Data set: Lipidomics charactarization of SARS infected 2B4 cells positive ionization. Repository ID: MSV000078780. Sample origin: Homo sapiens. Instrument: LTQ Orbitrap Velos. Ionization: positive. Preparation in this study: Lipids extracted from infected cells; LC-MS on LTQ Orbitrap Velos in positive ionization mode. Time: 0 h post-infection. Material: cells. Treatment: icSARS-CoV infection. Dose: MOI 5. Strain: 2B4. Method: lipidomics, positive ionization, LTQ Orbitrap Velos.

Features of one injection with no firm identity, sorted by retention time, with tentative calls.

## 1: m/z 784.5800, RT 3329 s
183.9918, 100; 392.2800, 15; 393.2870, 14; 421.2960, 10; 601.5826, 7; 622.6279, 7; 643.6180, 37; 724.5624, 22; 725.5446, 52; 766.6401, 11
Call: Tentatively the lipid PC 36:3 (C44H82NO8P, [M+H]+).
Peaks:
183.9918 = C7H5O4P+•
393.2870 = C23H39NO4+•
421.2960 = C28H39NO2+•
724.5624 = C42H79NO6P+ loss of C2H4O2
725.5446 = C42H78O7P+ loss of C2H5NO

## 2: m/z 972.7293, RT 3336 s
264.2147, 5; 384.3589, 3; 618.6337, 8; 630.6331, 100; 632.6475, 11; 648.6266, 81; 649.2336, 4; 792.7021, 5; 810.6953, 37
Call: Best ion formula, uncertain: C54H102NO13+.
Peaks:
264.2147 = C13H30NO4+
648.6266 = C42H82NO3+
792.7021 = C49H94NO6+
810.6953 = C52H92NO5+

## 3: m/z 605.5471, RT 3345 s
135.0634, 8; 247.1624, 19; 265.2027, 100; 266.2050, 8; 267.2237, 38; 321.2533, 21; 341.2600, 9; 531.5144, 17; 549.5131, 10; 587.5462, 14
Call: Best ion formula, uncertain: C39H73O4+. This scan alone may not settle the call.

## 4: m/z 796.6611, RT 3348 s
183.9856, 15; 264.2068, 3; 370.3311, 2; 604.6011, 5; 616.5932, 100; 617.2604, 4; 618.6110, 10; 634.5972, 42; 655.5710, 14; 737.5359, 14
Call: Probably HexCer 41:2;O2, C47H89NO8, as [M+H]+. This scan alone may not settle the call.
Peaks:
604.6011 = C40H78NO2+
616.5932 = C45H76+•

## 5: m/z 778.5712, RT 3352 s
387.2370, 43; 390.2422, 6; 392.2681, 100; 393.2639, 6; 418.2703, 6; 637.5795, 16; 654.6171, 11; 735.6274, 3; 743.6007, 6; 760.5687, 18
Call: Best ion formula, uncertain: C45H81NO7P+. Class: Glycerophospholipids. This scan alone may not settle the call.
Peaks:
390.2422 = C26H32NO2+
418.2703 = C21H41NO5P+
654.6171 = C44H80NO2+

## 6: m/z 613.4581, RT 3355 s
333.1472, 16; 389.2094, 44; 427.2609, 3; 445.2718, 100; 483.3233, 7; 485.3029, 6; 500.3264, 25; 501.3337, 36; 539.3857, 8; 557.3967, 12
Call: Mass differences fit C4H8 to 557.3967. Candidate ion formulas, none certain: C42H61O3+ 0.76. If right, neutral C42H60O3, [M+H]+. If C42H61O3+: peaks explained: 557.3967 C38H53O3+, 539.3857 C38H51O2+, 501.3337 C34H45O3+, 485.3029 C33H41O3+, 483.3233 C34H43O2+, 445.2718 C30H37O3+, 389.2094 C26H29O3+, 333.1472 C22H21O3+.

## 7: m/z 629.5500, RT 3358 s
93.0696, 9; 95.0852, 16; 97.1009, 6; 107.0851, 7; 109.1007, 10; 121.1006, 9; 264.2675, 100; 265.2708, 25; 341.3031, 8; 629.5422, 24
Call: Small ions: 121.1006 C9H13+, 109.1007 C8H13+, 107.0851 C8H11+, 97.1009 C7H13+, 95.0852 C7H11+, 93.0696 C7H9+.

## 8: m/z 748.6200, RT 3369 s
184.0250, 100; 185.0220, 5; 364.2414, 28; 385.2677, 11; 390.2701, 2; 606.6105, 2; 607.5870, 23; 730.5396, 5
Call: Best ion formula, uncertain: C42H87NO7P+. This scan alone may not settle the call.

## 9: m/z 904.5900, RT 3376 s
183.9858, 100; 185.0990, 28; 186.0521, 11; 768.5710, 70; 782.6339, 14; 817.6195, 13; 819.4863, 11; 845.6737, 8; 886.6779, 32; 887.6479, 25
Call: Best ion formula, uncertain: C47H87NO13P+. This scan alone may not settle the call.

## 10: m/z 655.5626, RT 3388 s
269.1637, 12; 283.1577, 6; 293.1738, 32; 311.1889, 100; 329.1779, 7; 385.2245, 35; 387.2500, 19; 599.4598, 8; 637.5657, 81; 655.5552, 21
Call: Ion formula C43H75O4+; adduct and structure open. This scan alone may not settle the call. Much of the strong signal is not assigned to this ion.

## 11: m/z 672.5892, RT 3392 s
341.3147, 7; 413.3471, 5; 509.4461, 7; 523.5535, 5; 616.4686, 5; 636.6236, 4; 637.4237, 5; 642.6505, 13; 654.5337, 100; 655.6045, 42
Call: Best ion formula, uncertain: C43H78NO4+. This ion alone may not settle the call. Much of the strong signal is not assigned to this ion.

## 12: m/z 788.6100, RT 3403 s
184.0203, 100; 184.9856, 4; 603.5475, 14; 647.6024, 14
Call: Best ion formula, uncertain: C44H87NO8P+. This scan alone may not settle the call.

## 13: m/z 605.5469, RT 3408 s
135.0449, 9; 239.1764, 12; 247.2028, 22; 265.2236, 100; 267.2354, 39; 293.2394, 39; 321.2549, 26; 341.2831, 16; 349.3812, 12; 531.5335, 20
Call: Ion formula C39H73O4+; adduct and structure open. This scan alone may not settle the call.

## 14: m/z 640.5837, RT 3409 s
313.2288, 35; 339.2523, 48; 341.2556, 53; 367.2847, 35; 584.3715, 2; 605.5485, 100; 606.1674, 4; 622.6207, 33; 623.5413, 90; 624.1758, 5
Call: Ion formula C39H78NO5+; adduct and structure open. Class: Glycerolipids. This scan alone may not settle the call.
Peaks:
339.2523 = C20H35O4+
605.5485 = C39H73O4+ loss of H2O + NH3

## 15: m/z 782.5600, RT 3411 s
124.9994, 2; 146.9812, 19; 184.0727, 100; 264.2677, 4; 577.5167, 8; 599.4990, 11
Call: Best ion formula, uncertain: C42H82NNaO8P+. Class: Glycerophospholipids.
Peaks:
146.9812 = C2H5NaO4P+

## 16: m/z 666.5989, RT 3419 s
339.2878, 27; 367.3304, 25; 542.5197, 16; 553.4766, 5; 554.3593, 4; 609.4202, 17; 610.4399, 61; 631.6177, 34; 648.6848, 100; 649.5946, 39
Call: Best ion formula, uncertain: C41H80NO5+. Much of the strong signal is not assigned to this ion.

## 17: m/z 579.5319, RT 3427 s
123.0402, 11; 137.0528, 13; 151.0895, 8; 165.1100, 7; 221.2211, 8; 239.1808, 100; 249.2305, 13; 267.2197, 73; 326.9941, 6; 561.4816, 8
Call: Ion formula C37H71O4+; adduct and structure open. This scan alone may not settle the call.

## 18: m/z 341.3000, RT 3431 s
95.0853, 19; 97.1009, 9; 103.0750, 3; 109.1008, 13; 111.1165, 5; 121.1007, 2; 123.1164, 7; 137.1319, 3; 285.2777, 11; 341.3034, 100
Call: Small ions: 137.1319 C10H17+, 123.1164 C9H15+, 121.1007 C9H13+, 111.1165 C8H15+, 109.1008 C8H13+, 103.0750 C5H11O2+, 97.1009 C7H13+, 95.0853 C7H11+.

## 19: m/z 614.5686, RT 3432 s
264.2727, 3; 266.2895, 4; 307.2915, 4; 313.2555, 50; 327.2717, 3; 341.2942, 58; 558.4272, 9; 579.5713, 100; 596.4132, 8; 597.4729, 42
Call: Best ion formula, uncertain: C37H76NO5+. This scan alone may not settle the call.

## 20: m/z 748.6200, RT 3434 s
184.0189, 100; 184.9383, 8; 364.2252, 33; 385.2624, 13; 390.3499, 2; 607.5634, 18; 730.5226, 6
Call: Best ion formula, uncertain: C42H87NO7P+. This scan alone may not settle the call. Much of the strong signal is not assigned to this ion.

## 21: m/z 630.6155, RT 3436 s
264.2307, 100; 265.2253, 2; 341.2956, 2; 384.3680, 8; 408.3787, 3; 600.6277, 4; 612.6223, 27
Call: Best ion formula, uncertain: C42H80NO2+. This scan alone may not settle the call.
Candidates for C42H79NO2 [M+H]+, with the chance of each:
N-(3-hydroxyoctadec-4-en-2-yl)tetracosa-2,4-dienamide, CCCCCCCCCCCCCC=CC(O)C(C)NC(=O)C=CC=CCCCCCCCCCCCCCCCCCCC (10%)
none of these (90%)
Peaks:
264.2307 = C17H30NO+

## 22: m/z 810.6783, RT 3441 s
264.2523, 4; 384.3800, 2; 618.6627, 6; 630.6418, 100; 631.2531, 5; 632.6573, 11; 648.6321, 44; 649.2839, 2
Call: Ion formula C48H92NO8+; adduct and structure open. This scan alone may not settle the call.

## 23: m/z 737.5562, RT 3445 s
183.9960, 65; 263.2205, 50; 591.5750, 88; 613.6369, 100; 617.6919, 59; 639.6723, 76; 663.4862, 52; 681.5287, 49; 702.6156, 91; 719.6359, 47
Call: Best ion formula, uncertain: C42H78N2O6P+. This scan alone may not settle the call. Much of the strong signal is not assigned to this ion.

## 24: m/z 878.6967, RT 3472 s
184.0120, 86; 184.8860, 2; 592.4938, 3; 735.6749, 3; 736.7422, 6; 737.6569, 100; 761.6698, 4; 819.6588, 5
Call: Best ion formula, uncertain: C52H97NO7P+. This scan alone may not settle the call.
Peaks:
819.6588 = C50H92O6P+ loss of C2H5NO

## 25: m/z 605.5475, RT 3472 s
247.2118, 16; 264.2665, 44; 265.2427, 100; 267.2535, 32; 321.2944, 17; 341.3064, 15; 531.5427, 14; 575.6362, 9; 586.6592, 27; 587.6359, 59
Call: Ion formula C39H73O4+; adduct and structure open. This scan alone may not settle the call. Much of the strong signal is not assigned to this ion.

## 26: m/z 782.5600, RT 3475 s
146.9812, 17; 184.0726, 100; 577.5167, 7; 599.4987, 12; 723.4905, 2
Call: Best ion formula, uncertain: C42H82NNaO8P+. Class: Glycerophospholipids.
Peaks:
146.9812 = C2H5NaO4P+

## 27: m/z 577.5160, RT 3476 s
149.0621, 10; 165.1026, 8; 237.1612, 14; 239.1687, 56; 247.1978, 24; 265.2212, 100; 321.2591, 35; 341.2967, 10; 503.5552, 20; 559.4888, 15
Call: Best ion formula, uncertain: C37H69O4+. This scan alone may not settle the call.

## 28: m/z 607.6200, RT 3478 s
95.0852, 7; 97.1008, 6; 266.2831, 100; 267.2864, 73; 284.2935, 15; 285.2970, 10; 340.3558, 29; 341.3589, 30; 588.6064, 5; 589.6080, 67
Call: Best ion formula, uncertain: C40H80NO2+. The selected precursor is its M+1 isotope peak.

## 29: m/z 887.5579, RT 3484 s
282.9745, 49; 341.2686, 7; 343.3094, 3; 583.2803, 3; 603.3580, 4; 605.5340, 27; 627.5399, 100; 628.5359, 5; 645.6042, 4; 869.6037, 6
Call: Best ion formula, uncertain: C47H84O13P+. This scan alone may not settle the call.

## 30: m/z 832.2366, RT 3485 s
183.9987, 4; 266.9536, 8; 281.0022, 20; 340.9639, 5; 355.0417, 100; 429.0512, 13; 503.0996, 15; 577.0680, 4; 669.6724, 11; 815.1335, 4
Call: Likely siloxane background ion. This scan alone may not settle the call.
